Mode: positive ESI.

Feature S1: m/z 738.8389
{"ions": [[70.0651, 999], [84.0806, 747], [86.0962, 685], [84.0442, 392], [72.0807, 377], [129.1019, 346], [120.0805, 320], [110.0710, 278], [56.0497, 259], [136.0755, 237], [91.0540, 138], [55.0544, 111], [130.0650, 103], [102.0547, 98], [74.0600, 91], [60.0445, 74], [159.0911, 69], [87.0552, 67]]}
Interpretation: Small ions: 159.0911 C10H11N2+, 136.0755 C8H10NO+, 130.0650 C9H8N+, 129.1019 C6H13N2O+, 120.0805 C8H10N+, 110.0710 C5H8N3+, 102.0547 C4H8NO2+, 91.0540 C7H7+, 87.0552 C3H7N2O+, 86.0962 C5H12N+, 84.0806 C5H10N+, 84.0442 C4H6NO+, 74.0600 C3H8NO+, 72.0807 C4H10N+, 70.0651 C4H8N+, 60.0445 C2H6NO+, 56.0497 C3H6N+, 55.0544 C4H7+. Possible markers: 136.0755 (tyrosine immonium), 120.0805 (phenylalanine immonium), 110.0710 (histidine immonium). No formula scored well. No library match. Elutes at 154 s.

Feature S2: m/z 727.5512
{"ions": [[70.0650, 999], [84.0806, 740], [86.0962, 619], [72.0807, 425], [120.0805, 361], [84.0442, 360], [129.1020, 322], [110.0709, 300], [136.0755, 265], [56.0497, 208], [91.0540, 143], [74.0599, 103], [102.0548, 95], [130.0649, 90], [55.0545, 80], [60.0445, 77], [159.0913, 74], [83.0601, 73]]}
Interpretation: Small ions: 159.0913 C10H11N2+, 136.0755 C8H10NO+, 130.0649 C9H8N+, 129.1020 C6H13N2O+, 120.0805 C8H10N+, 110.0709 C5H8N3+, 102.0548 C4H8NO2+, 91.0540 C7H7+, 86.0962 C5H12N+, 84.0806 C5H10N+, 84.0442 C4H6NO+, 83.0601 C4H7N2+, 74.0599 C3H8NO+, 72.0807 C4H10N+, 70.0650 C4H8N+, 60.0445 C2H6NO+, 56.0497 C3H6N+, 55.0545 C4H7+. Possible markers: 136.0755 (tyrosine immonium), 120.0805 (phenylalanine immonium), 110.0709 (histidine immonium). No formula scored well. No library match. Elutes at 154 s.

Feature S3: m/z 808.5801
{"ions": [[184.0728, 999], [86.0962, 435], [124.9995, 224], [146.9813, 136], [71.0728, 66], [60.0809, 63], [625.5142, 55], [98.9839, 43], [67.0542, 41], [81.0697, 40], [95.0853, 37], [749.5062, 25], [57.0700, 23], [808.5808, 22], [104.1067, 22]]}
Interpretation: Ion formula probably C44H84NNaO8P+. (p = 0.52). Elutes at 194 s.
Peak assignments: 808.5808 = C44H84NNaO8P+ precursor; 146.9813 = C2H5NaO4P+; 86.0962 = C5H12N+; 67.0542 = C5H7+; 60.0809 = C3H10N+

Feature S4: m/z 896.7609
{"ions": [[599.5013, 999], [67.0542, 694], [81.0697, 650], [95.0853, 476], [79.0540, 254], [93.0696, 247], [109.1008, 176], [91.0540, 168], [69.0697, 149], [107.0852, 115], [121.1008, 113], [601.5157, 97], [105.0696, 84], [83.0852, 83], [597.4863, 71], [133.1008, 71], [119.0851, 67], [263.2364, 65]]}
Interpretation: Small ions: 133.1008 C10H13+, 121.1008 C9H13+, 119.0851 C9H11+, 109.1008 C8H13+, 107.0852 C8H11+, 105.0696 C8H9+, 95.0853 C7H11+, 93.0696 C7H9+, 91.0540 C7H7+, 83.0852 C6H11+, 81.0697 C6H9+, 79.0540 C6H7+, 69.0697 C5H9+, 67.0542 C5H7+. Possible markers: 91.0540 (benzyl or tropylium). No formula scored well. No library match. Elutes at 228 s.

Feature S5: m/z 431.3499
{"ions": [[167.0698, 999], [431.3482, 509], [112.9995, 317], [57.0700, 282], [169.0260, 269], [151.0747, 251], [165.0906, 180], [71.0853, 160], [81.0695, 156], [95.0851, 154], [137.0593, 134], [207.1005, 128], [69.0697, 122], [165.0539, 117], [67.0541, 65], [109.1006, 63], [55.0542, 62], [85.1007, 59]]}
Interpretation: Ion formula C28H47O3+; adduct and structure open. A better scan would help confirm this. (p = 0.94). Elutes at 229 s.
Candidates for C28H46O3 [M+H]+, with the chance of each: CC(=CCC1=C(O)C(C)=C(C)C(=O)C1=O)CCCC(C)CCCC(C)CCCC(C)C: 21%; CC1=C(C)C2=C(CCC(C)(CCCC(C)CCCC(C)CCCC(C)C)O2)C(=O)C1=O: 15%; none of these: 64%
Peak assignments: 431.3482 = C28H47O3+ precursor; 207.1005 = C12H15O3+; 167.0698 = C9H11O3+; 165.0906 = C10H13O2+; 165.0539 = C9H9O3+; 151.0747 = C9H11O2+; 137.0593 = C8H9O2+; 109.1006 = C8H13+; 95.0851 = C7H11+; 85.1007 = C6H13+; 81.0695 = C6H9+; 71.0853 = C5H11+; 69.0697 = C5H9+; 67.0541 = C5H7+; 57.0700 = C4H9+; 55.0542 = C4H7+

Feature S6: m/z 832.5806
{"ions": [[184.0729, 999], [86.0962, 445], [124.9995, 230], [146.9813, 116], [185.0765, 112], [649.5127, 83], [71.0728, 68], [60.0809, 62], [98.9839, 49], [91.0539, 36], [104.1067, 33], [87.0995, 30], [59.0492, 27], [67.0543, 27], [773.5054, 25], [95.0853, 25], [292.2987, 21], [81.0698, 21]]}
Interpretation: Ion formula probably C46H84NNaO8P+. (p = 0.57). Elutes at 235 s.
Peak assignments: 146.9813 = C2H5NaO4P+; 86.0962 = C5H12N+; 60.0809 = C3H10N+

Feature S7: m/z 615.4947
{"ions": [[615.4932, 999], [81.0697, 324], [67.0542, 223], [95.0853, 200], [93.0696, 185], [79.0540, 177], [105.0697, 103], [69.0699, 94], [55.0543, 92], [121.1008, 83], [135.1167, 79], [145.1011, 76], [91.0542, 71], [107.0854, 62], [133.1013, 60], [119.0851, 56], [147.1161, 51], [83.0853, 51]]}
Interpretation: C39H67O5+; most likely C39H66O5 as [M+H]+. No structure assigned. Class: Glycerolipids. (p = 0.89). Elutes at 243 s.
Peak assignments: 615.4932 = C39H67O5+ precursor; 147.1161 = C11H15+; 145.1011 = C11H13+; 135.1167 = C10H15+; 133.1013 = C10H13+; 121.1008 = C9H13+; 119.0851 = C9H11+; 107.0854 = C8H11+; 105.0697 = C8H9+; 95.0853 = C7H11+; 93.0696 = C7H9+; 91.0542 = C7H7+; 83.0853 = C6H11+; 81.0697 = C6H9+; 79.0540 = C6H7+; 69.0699 = C5H9+; 67.0542 = C5H7+; 55.0543 = C4H7+

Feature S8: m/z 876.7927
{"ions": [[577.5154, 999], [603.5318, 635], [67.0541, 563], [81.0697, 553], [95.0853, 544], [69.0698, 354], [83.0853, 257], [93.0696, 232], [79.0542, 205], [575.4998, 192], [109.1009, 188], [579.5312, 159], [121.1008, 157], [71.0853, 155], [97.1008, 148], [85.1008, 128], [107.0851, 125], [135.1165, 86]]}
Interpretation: Small ions: 135.1165 C10H15+, 121.1008 C9H13+, 109.1009 C8H13+, 107.0851 C8H11+, 97.1008 C7H13+, 95.0853 C7H11+, 93.0696 C7H9+, 85.1008 C6H13+, 83.0853 C6H11+, 81.0697 C6H9+, 79.0542 C6H7+, 71.0853 C5H11+, 69.0698 C5H9+, 67.0541 C5H7+. No formula scored well. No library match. Elutes at 291 s.

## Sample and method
Source: Mus musculus
Mass spectrometer: Q Exactive
Study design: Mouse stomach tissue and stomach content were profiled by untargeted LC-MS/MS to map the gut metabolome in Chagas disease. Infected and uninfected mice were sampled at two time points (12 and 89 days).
This injection: material: stomach tissue; stomach position: right; time: 12 days; health: uninfected; method: C8 reverse phase, positive ESI, Q Exactive Plus, ddMS2
Title: Mice GIMap Stomach Positive
